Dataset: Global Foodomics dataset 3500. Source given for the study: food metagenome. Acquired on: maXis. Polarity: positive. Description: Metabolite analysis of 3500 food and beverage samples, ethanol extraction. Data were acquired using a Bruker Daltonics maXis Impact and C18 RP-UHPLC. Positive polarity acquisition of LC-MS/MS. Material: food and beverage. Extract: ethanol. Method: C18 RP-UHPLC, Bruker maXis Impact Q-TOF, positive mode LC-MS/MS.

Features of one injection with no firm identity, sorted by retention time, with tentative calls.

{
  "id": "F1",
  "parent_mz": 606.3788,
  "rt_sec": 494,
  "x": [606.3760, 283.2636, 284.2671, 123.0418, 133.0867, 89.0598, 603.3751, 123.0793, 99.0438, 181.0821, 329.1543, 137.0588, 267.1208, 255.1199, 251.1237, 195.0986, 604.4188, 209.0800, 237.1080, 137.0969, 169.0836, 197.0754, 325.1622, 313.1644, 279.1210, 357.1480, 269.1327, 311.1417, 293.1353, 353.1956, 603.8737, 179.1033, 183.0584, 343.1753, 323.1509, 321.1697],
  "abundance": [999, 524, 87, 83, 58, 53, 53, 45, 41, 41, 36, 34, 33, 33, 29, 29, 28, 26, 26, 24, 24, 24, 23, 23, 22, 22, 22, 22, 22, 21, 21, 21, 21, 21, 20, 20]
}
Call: Small ions: 133.0867 C6H13O3+, 89.0598 C4H9O2+.

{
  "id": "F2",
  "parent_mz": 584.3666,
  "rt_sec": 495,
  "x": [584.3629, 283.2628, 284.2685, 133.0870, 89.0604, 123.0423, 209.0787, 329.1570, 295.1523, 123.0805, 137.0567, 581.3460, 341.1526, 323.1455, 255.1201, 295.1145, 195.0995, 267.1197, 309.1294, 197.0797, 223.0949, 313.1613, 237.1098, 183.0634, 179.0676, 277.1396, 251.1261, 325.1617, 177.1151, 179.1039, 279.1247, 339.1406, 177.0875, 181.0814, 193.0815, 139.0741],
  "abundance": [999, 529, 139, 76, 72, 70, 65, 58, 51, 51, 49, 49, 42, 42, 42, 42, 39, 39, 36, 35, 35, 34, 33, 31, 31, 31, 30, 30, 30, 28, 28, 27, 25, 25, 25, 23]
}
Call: Small ions: 89.0604 C4H9O2+.

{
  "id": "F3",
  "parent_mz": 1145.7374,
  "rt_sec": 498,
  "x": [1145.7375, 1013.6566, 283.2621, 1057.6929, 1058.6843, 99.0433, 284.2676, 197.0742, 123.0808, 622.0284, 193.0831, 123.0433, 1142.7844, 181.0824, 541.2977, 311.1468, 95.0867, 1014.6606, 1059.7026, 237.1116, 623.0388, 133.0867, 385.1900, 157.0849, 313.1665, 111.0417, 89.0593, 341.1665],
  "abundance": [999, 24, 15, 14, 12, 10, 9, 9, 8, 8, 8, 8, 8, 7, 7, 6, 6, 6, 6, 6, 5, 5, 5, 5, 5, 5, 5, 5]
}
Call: Small ions: 133.0867 C6H13O3+, 89.0593 C4H9O2+.

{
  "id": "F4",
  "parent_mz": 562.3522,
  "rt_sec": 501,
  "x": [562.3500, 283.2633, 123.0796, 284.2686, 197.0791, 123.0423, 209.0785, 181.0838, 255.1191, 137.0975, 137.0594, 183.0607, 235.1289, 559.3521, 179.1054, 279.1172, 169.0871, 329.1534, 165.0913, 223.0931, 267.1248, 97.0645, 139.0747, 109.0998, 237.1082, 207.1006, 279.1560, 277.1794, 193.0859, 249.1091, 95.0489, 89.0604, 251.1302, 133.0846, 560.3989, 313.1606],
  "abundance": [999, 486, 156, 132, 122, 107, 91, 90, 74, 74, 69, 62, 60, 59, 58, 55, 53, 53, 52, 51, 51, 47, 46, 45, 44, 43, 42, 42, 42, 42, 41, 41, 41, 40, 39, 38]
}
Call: Small ions: 97.0645 C6H9O+, 89.0604 C4H9O2+.

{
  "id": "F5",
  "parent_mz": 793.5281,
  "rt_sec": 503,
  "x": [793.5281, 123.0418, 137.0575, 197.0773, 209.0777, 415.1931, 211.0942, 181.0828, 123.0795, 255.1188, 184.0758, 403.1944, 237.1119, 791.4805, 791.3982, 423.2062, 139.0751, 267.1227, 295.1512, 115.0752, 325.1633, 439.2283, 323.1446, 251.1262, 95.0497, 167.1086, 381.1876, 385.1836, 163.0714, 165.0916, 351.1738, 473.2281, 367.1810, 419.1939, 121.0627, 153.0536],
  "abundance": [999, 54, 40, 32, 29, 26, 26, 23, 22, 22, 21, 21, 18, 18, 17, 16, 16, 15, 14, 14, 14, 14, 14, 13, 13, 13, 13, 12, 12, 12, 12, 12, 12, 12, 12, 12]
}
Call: Small ions: 165.0916 C10H13O2+, 115.0752 C6H11O2+, 95.0497 C6H7O+.

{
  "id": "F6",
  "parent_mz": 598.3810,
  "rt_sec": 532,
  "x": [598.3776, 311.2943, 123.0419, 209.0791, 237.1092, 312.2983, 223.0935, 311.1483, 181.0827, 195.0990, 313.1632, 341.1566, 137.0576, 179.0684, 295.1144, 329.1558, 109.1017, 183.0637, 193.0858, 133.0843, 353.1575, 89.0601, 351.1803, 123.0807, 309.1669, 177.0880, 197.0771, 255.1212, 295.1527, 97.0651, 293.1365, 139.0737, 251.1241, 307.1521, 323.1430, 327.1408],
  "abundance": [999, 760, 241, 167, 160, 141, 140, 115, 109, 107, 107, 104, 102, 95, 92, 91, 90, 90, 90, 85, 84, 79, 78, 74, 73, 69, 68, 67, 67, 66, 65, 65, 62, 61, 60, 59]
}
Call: Small ions: 109.1017 C8H13+, 97.0651 C6H9O+, 89.0601 C4H9O2+.

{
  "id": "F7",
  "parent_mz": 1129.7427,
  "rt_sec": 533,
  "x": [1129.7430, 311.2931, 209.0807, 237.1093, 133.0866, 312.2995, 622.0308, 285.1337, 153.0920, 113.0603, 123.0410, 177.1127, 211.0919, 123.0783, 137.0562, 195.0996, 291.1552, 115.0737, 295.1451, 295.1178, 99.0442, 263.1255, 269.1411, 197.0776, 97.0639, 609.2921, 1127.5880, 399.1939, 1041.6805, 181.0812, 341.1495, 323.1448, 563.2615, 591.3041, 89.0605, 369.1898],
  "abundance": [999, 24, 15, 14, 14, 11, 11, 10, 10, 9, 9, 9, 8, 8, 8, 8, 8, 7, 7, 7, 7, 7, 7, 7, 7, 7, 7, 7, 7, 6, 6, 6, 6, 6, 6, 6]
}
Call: Small ions: 133.0866 C6H13O3+, 113.0603 C6H9O2+, 99.0442 C5H7O2+, 89.0605 C4H9O2+.

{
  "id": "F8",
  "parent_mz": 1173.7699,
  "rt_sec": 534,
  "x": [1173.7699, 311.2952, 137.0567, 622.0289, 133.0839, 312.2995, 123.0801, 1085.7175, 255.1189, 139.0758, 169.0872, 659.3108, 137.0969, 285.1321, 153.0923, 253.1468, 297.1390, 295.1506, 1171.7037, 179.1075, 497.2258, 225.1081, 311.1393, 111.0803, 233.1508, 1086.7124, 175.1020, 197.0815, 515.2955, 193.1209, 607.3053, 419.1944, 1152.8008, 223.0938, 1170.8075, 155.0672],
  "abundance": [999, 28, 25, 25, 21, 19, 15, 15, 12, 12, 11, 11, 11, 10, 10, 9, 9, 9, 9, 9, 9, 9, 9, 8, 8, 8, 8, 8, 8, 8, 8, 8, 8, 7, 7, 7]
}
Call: Small ions: 139.0758 C8H11O2+, 137.0969 C9H13O+, 111.0803 C7H11O+.

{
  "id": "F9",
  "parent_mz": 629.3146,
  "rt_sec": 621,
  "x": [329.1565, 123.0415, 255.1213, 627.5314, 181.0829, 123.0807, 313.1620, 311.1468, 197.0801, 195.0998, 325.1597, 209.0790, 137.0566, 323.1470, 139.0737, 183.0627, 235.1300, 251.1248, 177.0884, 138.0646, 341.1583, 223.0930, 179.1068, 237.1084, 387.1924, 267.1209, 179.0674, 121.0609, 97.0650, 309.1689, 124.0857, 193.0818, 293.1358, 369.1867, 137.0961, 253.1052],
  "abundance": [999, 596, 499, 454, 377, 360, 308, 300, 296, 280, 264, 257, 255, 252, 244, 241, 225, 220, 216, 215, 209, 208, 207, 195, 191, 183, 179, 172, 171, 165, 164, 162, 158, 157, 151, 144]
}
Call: Small ions: 137.0961 C9H13O+, 97.0650 C6H9O+.

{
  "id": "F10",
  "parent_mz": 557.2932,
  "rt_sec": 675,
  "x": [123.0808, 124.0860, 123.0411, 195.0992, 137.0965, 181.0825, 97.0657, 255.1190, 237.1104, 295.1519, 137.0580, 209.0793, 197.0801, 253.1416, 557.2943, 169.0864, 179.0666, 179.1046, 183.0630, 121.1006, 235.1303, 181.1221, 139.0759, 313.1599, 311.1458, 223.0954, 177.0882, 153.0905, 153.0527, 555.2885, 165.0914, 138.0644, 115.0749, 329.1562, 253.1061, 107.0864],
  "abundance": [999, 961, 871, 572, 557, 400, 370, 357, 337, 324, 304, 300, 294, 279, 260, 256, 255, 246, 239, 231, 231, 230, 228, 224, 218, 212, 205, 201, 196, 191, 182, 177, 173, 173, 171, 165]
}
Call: Small ions: 169.0864 C9H13O3+, 165.0914 C10H13O2+, 139.0759 C8H11O2+, 137.0965 C9H13O+.

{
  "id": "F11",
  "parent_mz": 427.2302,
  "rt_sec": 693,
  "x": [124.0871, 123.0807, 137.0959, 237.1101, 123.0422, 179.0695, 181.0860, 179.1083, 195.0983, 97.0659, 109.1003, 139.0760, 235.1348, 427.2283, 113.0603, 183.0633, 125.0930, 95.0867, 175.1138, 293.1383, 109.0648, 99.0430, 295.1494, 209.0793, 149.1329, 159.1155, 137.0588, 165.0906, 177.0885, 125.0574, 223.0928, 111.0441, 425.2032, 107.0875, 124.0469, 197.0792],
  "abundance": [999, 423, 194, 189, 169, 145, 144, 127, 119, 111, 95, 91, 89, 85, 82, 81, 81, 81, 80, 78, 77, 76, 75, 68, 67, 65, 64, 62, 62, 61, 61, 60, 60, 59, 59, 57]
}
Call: Tentative composition C20H36NaO8+. The call may need more than this one scan.
